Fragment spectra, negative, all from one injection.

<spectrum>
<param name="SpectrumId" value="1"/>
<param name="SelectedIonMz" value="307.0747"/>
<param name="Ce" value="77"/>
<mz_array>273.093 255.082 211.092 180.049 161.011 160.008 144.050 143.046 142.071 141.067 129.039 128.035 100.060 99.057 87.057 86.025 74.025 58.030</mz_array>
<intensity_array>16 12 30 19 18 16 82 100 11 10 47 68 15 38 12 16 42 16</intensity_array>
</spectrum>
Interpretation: Unknown. The spectrum may be mixed. Retention time: 11.2 min.

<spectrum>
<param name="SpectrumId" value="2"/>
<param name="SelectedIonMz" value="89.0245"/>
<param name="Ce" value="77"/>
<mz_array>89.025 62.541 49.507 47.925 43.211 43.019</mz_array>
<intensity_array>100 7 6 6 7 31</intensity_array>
<annotation>"precursor" "" "" "" "" "C2H3O-"</annotation>
</spectrum>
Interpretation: Ion formula C3H5O3-; adduct and structure open. This scan alone may not settle the call. Retention time: 11.3 min.

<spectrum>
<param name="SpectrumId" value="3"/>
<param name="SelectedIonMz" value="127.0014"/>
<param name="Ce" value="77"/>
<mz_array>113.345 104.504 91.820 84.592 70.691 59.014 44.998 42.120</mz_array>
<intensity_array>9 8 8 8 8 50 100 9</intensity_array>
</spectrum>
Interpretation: Probably not a sample metabolite as such: salt cluster ion, C3H4O4Na-. Retention time: 11.3 min.

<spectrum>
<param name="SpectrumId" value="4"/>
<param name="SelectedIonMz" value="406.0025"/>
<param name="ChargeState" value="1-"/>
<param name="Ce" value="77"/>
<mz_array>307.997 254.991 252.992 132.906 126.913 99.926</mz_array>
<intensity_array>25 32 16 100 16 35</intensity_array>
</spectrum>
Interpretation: Likely inorganic or metal-containing ion. Retention time: 11.3 min.

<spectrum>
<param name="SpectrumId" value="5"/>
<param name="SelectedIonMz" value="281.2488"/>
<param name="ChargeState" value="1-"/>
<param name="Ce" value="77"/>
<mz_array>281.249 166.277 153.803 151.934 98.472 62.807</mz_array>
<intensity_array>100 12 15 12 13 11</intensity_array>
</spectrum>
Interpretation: Tentative composition C18H33O2-. This scan alone may not settle the call. Retention time: 11.3 min.

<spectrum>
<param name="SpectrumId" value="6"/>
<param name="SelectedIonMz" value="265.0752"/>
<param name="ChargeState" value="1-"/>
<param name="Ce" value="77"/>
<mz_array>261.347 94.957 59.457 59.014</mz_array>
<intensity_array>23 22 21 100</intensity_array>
<annotation>"" "" "" "C2H3O2-"</annotation>
</spectrum>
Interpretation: Ion formula C10H17O6S-; adduct and structure open. This scan alone may not settle the call. Retention time: 11.3 min.

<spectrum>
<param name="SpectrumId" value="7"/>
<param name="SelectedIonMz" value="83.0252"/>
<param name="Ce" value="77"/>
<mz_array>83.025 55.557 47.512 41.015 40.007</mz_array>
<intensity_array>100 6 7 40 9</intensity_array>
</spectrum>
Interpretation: Ion C3H3N2O-, likely [M-H]- of C3H4N2O; structure open. Retention time: 11.3 min.
Ranked candidates for C3H4N2O [M-H]-: N-cyanoacetamide, CC(=O)NC#N: 0.45; none of these: 0.55

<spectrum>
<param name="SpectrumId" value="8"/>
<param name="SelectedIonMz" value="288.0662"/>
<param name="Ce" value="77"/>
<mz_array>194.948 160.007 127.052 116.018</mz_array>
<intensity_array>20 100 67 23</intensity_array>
<annotation>"" "C5H6NO3S-" "C5H7N2O2-" "C4H6NOS-"</annotation>
</spectrum>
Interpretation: Tentative composition C10H14N3O5S-. Retention time: 11.3 min.

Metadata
Sample origin: Escherichia coli
Mass spectrometer: Thermo Orbitrap Exploris 240
Strain: clinical isolate
Treatment: untreated growth control
Material: bacterial cell pellet
Time: 2 h
Data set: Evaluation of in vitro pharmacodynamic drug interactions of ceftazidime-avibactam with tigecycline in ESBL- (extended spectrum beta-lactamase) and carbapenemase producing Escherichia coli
